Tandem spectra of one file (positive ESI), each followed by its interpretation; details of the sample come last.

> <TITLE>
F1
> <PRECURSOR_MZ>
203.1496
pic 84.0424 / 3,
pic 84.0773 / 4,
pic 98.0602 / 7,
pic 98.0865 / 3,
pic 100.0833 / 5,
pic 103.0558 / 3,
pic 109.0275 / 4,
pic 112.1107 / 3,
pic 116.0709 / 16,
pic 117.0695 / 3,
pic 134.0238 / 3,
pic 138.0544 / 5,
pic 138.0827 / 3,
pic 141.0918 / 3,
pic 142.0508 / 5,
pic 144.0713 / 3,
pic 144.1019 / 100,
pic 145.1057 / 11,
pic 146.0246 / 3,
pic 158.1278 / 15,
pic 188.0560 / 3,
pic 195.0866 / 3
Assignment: Mass differences fit CH3NO to 158.1278. Peaks explained: 158.1278 C7H16N3O+, 144.1019 C7H14NO2+, 116.0709 C5H10NO2+, 98.0602 C5H8NO+. Tentatively Arginine ethyl ester, CCOC(=O)C(N)CCCNC(=N)N (C8H18N4O2, [M+H]+). (p = 0.58). Observed at 16 s.

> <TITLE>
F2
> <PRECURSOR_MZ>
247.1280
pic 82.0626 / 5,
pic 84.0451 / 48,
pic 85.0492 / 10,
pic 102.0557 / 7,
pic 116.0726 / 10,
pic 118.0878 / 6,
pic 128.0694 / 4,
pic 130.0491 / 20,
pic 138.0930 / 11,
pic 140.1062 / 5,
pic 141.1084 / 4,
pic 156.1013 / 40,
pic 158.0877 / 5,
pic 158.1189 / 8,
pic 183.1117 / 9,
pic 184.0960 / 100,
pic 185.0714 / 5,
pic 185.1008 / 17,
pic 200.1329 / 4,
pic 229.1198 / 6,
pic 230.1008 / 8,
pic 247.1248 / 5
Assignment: Fragments: 184.0960 C9H14NO3+, 156.1013 C8H14NO2+, 84.0451 C4H6NO+. Tentatively gamma-glutamylvaline, CC(C)C(NC(=O)CCC(N)C(=O)O)C(=O)O (C10H18N2O5, [M+H]+). (p = 0.51). Observed at 25 s.
Ranked candidates for C10H18N2O5 [M+H]+: gamma-glutamylvaline, CC(C)C(NC(=O)CCC(N)C(=O)O)C(=O)O, p=0.51; 2-amino-5-[[(1S)-1-carboxybutyl]amino]-5-oxopentanoic acid, CCCC(NC(=O)CCC(N)C(=O)O)C(=O)O, p=0.04; H-glu-val-oh, CC(C)C(NC(=O)C(N)CCC(=O)O)C(=O)O, p=0.03; not listed, p=0.42

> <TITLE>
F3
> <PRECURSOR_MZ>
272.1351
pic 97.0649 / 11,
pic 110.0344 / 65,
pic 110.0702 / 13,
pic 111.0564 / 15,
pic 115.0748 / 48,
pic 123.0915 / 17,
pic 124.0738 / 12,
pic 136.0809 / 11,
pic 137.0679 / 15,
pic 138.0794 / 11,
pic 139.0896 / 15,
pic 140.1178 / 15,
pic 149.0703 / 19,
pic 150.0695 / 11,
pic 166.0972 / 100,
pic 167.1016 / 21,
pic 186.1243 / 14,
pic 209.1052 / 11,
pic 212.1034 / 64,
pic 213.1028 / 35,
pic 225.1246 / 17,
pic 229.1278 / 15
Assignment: Mass differences fit HNCO to 229.1278. Fragment formulas: 212.1034 C9H14N3O3+, 166.0972 C8H12N3O+, 110.0344 C4H4N3O+. Best ion formula, uncertain: C10H18N5O4+. (p = 0.69). Observed at 26 s.

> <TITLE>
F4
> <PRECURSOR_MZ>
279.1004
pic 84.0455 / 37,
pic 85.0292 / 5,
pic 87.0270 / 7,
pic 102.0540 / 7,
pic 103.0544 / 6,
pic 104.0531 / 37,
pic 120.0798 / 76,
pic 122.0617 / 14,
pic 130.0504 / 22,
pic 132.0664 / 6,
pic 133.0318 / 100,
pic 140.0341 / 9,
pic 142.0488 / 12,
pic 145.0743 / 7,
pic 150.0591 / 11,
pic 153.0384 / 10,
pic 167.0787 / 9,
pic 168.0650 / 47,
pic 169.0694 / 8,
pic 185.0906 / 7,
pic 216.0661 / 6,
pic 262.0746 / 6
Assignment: Mass differences fit C5H7NO3 to 150.0591. Assigned ions: 168.0650 C8H10NO3+, 133.0318 C5H9O2S+, 130.0504 C5H8NO3+, 120.0798 C8H10N+, 104.0531 C4H10NS+, 84.0455 C4H6NO+. Likely gamma-Glutamylmethionine, CSCCC(NC(=O)CCC(N)C(=O)O)C(=O)O (C10H18N2O5S, [M+H]+). Likely class: Carboxylic acids and derivatives. (p = 0.75). Observed at 27 s.
Ranked candidates for C10H18N2O5S [M+H]+: gamma-Glutamylmethionine, CSCCC(NC(=O)CCC(N)C(=O)O)C(=O)O, p=0.75; not listed, p=0.25

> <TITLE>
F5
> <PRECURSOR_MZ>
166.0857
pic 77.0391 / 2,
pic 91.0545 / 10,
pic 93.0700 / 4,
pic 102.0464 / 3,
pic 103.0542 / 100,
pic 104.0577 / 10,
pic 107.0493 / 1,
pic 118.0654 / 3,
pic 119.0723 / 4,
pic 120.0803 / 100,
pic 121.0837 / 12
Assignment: Mass differences fit CH2O2 to 120.0803, C2H5NO2 to 91.0545. Main product ions: 120.0803 C8H10N+, 103.0542 C8H7+, 93.0700 C7H9+, 91.0545 C7H7+. [M+H]+ of C9H11NO2; a weak lead is Phenylalanine, NC(Cc1ccccc1)C(=O)O or something close to it. (p = 0.54). Observed at 27 s.
Ranked candidates for C9H11NO2 [M+H]+: Phenylalanine, NC(Cc1ccccc1)C(=O)O, p=0.36; not listed, p=0.64

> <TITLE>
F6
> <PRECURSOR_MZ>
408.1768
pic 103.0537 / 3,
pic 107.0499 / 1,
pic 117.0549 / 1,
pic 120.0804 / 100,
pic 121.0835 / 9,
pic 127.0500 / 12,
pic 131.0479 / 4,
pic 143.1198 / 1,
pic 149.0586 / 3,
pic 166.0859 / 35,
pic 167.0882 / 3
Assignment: Fragments: 166.0859 C9H12NO2+, 127.0500 C5H7N2O2+, 120.0804 C8H10N+. Ion C19H26N3O7+, likely [M+H]+ of C19H25N3O7; structure open. (p = 0.77). Observed at 30 s.

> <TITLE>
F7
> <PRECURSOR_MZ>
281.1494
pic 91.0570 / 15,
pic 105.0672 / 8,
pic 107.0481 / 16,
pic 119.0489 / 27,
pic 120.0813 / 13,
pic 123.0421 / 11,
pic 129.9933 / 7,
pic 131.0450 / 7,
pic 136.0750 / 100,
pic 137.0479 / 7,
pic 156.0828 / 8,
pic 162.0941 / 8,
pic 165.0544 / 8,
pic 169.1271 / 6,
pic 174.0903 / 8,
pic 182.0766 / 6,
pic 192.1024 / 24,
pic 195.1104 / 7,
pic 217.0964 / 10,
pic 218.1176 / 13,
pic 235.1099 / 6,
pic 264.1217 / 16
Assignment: Mass differences fit NH3 to 264.1217. Fragments: 264.1217 C14H18NO4+, 218.1176 C13H16NO2+, 192.1024 C11H14NO2+, 136.0750 C8H10NO+, 119.0489 C8H7O+, 107.0481 C7H7O+. Likely Val-Tyr, CC(C)C(N)C(=O)NC(Cc1ccc(O)cc1)C(=O)O or a close isomer (C14H20N2O4, [M+H]+). (p = 0.74). Observed at 36 s.
Ranked candidates: CC(N)C(C)C(=O)NC(Cc1ccc(O)cc1)C(=O)O as [M+H]+, p=0.30; 2-(5-aminopentanoylamino)-3-(4-hydroxyphenyl)propanoic acid, NCCCCC(=O)NC(Cc1ccc(O)cc1)C(=O)O as [M+H]+, p=0.23; O=C(NC(Cc1ccc(O)cc1)C(=O)O)C1CCC1 as [M+NH4]+, p=0.05; Val-Tyr, CC(C)C(N)C(=O)NC(Cc1ccc(O)cc1)C(=O)O as [M+H]+, p=0.03; not listed, p=0.39

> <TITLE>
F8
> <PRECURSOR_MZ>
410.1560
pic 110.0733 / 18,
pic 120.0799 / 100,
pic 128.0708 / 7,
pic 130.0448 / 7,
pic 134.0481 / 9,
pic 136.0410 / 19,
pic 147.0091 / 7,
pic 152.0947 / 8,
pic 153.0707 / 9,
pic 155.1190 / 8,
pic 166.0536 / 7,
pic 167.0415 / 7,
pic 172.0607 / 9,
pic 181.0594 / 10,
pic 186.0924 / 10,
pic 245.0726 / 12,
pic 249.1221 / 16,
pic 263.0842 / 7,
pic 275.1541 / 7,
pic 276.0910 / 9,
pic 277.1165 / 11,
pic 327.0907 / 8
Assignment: Fragment formulas: 249.1221 C13H17N2O3+, 245.0726 C16H9N2O+, 120.0799 C8H10N+. Best ion formula, uncertain: C18H24N3O8+. (p = 0.59). Observed at 42 s.
Ranked candidates for C18H23N3O8 [M+H]+: Phe-Glu-Asp, NC(Cc1ccccc1)C(=O)NC(CCC(=O)O)C(=O)NC(CC(=O)O)C(=O)O, p=0.20; Glu-Phe-Asp, NC(CCC(=O)O)C(=O)NC(Cc1ccccc1)C(=O)NC(CC(=O)O)C(=O)O, p=0.05; not listed, p=0.75

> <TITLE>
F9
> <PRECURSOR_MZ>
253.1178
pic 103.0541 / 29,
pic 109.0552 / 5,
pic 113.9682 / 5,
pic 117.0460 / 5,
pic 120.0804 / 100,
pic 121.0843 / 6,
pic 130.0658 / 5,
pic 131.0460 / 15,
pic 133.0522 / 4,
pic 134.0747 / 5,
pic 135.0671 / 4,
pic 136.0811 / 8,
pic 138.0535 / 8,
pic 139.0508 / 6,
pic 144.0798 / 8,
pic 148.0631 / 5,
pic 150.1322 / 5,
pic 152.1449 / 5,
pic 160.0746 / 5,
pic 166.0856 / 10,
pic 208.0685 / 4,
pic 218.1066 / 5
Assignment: Main product ions: 131.0460 C4H7N2O3+, 120.0804 C8H10N+, 103.0541 C8H7+. Ion C12H17N2O4+, likely [M+H]+ of C12H16N2O4; structure open. (p = 0.75). Observed at 44 s.

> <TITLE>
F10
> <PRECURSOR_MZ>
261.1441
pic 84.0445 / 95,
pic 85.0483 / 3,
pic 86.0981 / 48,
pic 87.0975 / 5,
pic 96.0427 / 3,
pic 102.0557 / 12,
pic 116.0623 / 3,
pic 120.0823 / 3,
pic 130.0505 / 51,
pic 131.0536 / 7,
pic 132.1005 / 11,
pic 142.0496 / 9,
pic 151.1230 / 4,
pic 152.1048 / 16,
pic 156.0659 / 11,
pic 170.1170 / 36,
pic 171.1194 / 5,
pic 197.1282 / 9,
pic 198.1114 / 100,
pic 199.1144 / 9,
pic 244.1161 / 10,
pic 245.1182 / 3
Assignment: Mass differences fit NH3 to 244.1161, C5H7NO3 to 132.1005. Fragment formulas: 198.1114 C10H16NO3+, 130.0505 C5H8NO3+, 84.0445 C4H6NO+. Likely gamma-Glutamylleucine, CC(C)CC(NC(=O)CCC(N)C(=O)O)C(=O)O or a close isomer (C11H20N2O5, [M+H]+). (p = 0.88). Observed at 50 s.
Ranked candidates for C11H20N2O5 [M+H]+: gamma-Glutamylleucine, CC(C)CC(NC(=O)CCC(N)C(=O)O)C(=O)O, p=0.46; gamma-Glu-Ile, CCC(C)C(NC(=O)CCC(N)C(=O)O)C(=O)O, p=0.05; CC(C)CC(NC(CCC(N)=O)C(=O)O)C(=O)O, p=0.04; Glu-Leu, CC(C)CC(NC(=O)C(N)CCC(=O)O)C(=O)O, p=0.03; not listed, p=0.42

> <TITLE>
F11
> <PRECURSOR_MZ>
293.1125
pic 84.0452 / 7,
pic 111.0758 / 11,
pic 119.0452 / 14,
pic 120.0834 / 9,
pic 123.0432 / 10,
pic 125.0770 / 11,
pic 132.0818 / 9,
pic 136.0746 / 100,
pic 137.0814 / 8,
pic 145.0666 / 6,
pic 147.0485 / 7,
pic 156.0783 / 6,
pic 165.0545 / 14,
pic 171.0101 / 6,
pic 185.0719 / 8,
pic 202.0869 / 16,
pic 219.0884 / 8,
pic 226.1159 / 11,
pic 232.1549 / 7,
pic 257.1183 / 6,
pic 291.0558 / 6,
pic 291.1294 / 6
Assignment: Assigned ions: 202.0869 C12H12NO2+, 165.0545 C9H9O3+, 136.0746 C8H10NO+, 119.0452 C3H7N2O3+. Best ion formula, uncertain: C14H17N2O5+. (p = 0.57). Observed at 63 s.
Ranked candidates for C14H18N2O6 [M+H-H2O]+: Glutamyltyrosine, NC(CCC(=O)NC(Cc1ccc(O)cc1)C(=O)O)C(=O)O, p=0.21; alpha-Glutamyl-Tyrosine, NC(CCC(=O)O)C(=O)NC(Cc1ccc(O)cc1)C(=O)O, p=0.04; not listed, p=0.75

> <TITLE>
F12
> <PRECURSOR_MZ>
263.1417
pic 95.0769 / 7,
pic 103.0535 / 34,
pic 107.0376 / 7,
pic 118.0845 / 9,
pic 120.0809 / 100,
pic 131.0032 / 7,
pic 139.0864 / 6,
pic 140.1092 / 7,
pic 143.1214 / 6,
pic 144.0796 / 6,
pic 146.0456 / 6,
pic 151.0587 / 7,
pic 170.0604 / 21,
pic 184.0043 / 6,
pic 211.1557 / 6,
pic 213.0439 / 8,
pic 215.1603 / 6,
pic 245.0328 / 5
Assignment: By mass alone: 120.0809 C8H10N+, 118.0845 C5H12NO2+. Commonly read as 120.0809 (phenylalanine immonium), though other structures fit. Candidate ion formulas, none certain: C11H23N2O3S+ 0.12. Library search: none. Observed at 79 s.

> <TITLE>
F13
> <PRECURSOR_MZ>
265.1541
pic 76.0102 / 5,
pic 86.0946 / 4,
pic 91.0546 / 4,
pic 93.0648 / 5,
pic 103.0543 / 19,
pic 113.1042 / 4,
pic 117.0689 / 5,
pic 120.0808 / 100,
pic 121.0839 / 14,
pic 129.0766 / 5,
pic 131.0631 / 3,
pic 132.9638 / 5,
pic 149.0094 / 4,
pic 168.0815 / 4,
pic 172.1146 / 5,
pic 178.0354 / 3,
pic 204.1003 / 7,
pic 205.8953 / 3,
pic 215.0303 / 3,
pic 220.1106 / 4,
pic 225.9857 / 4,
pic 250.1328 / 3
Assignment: Main product ions: 204.1003 C12H14NO2+, 120.0808 C8H10N+, 117.0689 C9H9+, 103.0543 C8H7+, 93.0648 C2H9N2O2+. [M+H]+ of C14H20N2O3; a weak lead is Phenylalanylvaline, CC(C)C(NC(=O)C(N)Cc1ccccc1)C(=O)O or something close to it. Likely class: Carboxylic acids and derivatives. (p = 0.63). Observed at 79 s.
Ranked candidates for C14H20N2O3 [M+H]+: Phenylalanylvaline, CC(C)C(NC(=O)C(N)Cc1ccccc1)C(=O)O, p=0.63; not listed, p=0.37

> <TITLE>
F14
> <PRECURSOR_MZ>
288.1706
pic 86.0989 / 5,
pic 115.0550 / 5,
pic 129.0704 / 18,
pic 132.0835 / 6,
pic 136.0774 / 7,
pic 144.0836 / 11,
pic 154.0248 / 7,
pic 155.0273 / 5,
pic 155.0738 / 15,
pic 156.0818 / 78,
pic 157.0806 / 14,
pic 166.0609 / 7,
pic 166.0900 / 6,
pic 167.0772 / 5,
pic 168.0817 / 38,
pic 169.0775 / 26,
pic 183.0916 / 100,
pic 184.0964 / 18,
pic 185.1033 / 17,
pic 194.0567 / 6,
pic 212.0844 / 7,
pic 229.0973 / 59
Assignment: Mass differences fit C3H9N to 229.0973. Assigned ions: 183.0916 C12H11N2+, 156.0818 C11H10N+. Best ion formula, uncertain: C16H22N3O2+. (p = 0.62). Observed at 120 s.

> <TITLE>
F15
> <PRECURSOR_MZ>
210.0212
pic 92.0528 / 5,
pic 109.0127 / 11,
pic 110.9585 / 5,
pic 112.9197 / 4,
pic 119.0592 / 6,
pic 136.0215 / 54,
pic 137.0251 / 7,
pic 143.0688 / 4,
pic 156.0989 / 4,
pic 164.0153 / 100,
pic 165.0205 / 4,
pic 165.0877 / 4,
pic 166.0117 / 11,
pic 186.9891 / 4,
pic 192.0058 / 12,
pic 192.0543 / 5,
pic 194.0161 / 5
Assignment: Mass differences fit CH2O2 to 164.0153, C2H2O3 to 136.0215. Candidate ion formulas, none certain: C9H8NO3S+ 0.36; C6H6F2NO5+ 0.16. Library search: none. Observed at 145 s.

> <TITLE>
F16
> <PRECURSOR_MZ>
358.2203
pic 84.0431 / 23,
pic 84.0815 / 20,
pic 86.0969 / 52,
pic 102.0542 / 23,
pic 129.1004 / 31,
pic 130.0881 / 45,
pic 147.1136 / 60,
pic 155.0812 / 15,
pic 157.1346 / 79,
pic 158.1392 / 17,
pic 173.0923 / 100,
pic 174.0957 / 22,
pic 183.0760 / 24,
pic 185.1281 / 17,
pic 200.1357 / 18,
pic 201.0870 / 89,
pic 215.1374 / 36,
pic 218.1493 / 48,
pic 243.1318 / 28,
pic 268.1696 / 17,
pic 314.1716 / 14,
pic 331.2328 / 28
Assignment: By mass alone: 102.0542 C4H8NO2+, 86.0969 C5H12N+, 84.0815 C5H10N+. Commonly read as 86.0969 (leucine or isoleucine immonium), 84.0815 (lysine or pipecolate immonium), though other structures fit. No confident formula. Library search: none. Observed at 154 s.

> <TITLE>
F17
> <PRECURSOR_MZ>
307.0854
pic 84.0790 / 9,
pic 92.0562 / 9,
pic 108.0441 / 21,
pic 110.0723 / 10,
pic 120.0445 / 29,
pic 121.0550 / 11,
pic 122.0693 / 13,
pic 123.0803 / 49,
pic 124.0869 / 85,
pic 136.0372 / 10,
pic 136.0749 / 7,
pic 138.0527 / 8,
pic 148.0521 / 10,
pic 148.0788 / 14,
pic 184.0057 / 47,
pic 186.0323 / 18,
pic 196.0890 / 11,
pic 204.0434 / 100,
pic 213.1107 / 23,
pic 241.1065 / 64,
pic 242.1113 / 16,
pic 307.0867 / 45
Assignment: Assigned ions: 241.1065 C13H13N4O+, 204.0434 C6H10N3O3S+, 184.0057 C7H6NO3S+, 124.0869 C6H10N3+, 123.0803 C8H11O+, 120.0445 C7H6NO+. Tentatively Cc1cc(C)nc(NS(=O)(=O)c2ccc(NC=O)cc2)n1 (C13H14N4O3S, [M+H]+). (p = 0.70). Observed at 156 s.
Ranked candidates for C13H14N4O3S [M+H]+: Cc1cc(C)nc(NS(=O)(=O)c2ccc(NC=O)cc2)n1, p=0.70; not listed, p=0.30

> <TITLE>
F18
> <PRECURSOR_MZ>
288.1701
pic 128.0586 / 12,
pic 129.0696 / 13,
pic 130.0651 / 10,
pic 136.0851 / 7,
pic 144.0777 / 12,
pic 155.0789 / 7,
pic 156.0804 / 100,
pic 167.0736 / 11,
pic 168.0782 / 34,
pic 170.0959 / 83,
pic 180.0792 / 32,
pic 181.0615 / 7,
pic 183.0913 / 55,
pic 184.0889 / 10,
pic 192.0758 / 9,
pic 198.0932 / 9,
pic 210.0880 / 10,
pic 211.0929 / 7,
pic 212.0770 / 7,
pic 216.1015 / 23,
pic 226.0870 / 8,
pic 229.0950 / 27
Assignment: Mass differences fit C3H9N to 229.0950. Fragment formulas: 170.0959 C12H12N+, 156.0804 C11H10N+. Ion C16H22N3O2+, likely [M+H]+ of C16H21N3O2; structure open. (p = 0.84). Observed at 158 s.
Ranked candidates for C16H21N3O2 [M+H]+: Zolmitriptan, CN(C)CCc1c[nH]c2ccc(CC3COC(=O)N3)cc12, p=0.23; not listed, p=0.77

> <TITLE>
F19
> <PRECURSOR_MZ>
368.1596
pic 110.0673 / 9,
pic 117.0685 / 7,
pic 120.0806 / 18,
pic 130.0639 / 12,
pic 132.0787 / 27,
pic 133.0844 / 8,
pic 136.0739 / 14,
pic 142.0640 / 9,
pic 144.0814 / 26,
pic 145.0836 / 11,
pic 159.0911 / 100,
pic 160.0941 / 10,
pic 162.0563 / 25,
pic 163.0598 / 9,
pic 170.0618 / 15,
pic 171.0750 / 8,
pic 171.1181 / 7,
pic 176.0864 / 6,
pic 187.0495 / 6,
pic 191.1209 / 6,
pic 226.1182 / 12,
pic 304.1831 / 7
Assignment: Main product ions: 162.0563 C9H8NO2+, 159.0911 C10H11N2+, 144.0814 C10H10N+, 136.0739 C8H10NO+, 132.0787 C9H10N+, 120.0806 C8H10N+. Likely Tryptophyltyrosine, NC(Cc1c[nH]c2ccccc12)C(=O)NC(Cc1ccc(O)cc1)C(=O)O or a close isomer (C20H21N3O4, [M+H]+). Likely class: Carboxylic acids and derivatives. (p = 0.70). Observed at 165 s.
Ranked candidates for C20H21N3O4 [M+H]+: Tryptophyltyrosine, NC(Cc1c[nH]c2ccccc12)C(=O)NC(Cc1ccc(O)cc1)C(=O)O, p=0.70; YW dipeptide, NC(Cc1ccc(O)cc1)C(=O)NC(Cc1c[nH]c2ccccc12)C(=O)O, p=0.03; not listed, p=0.27

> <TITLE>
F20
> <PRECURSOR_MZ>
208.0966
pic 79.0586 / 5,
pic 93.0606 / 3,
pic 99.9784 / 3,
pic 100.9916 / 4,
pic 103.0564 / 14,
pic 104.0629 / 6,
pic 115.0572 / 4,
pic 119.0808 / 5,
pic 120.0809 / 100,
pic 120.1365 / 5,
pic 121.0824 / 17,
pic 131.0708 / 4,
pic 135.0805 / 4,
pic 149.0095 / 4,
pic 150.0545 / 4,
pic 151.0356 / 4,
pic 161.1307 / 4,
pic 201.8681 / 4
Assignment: Likely N-acetylphenylalanine, CC(=O)NC(Cc1ccccc1)C(=O)O (C11H13NO3, [M+H]+). Likely class: Carboxylic acids and derivatives. A better scan would help confirm this. (p = 0.77). Observed at 171 s.
Ranked candidates for C11H13NO3 [M+H]+: N-acetylphenylalanine, CC(=O)NC(Cc1ccccc1)C(=O)O, p=0.77; not listed, p=0.23

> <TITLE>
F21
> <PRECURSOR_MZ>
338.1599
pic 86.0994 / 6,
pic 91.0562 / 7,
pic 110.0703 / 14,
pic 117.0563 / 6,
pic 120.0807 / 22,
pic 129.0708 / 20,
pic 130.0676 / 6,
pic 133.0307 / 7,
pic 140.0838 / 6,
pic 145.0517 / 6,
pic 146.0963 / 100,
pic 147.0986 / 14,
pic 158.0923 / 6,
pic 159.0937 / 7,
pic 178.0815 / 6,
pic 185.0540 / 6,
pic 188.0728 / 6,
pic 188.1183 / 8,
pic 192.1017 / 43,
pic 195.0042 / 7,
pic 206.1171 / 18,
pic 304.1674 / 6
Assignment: Mass differences fit C5H8O4 to 206.1171, C6H10O4 to 192.1017. Ion C17H24NO6+, likely [M+H]+ of C17H23NO6; structure open. A better scan would help confirm this. (p = 0.73). Observed at 172 s.

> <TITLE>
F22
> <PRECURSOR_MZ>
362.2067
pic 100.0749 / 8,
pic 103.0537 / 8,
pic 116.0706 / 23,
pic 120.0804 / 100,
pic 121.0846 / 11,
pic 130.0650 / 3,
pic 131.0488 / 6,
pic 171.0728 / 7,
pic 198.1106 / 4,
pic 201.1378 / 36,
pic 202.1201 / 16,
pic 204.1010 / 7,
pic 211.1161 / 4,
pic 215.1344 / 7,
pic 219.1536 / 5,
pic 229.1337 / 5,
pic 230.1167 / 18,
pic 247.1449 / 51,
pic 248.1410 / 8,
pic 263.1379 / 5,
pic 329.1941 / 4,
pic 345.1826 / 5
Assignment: Assigned ions: 247.1449 C14H19N2O2+, 201.1378 C13H17N2+, 120.0804 C8H10N+. [M+H]+ of C19H27N3O4; a weak lead is Val-Phe-Pro, CC(C)C(N)C(=O)NC(Cc1ccccc1)C(=O)N1CCCC1C(=O)O or something close to it. Likely class: Carboxylic acids and derivatives. (p = 0.52). Observed at 177 s.
Ranked candidates for C19H27N3O4 [M+H]+: Val-Phe-Pro, CC(C)C(N)C(=O)NC(Cc1ccccc1)C(=O)N1CCCC1C(=O)O, p=0.07; Phe-Val-Pro, CC(C)C(NC(=O)C(N)Cc1ccccc1)C(=O)N1CCCC1C(=O)O, p=0.05; not listed, p=0.88

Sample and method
Species: Mus musculus
Acquired on: impact
Sample: extract: methanol-water (1:1); material: caecum tissue; method: C18 RP-UHPLC, Bruker Maxis Impact, positive ESI; health: healthy
Title: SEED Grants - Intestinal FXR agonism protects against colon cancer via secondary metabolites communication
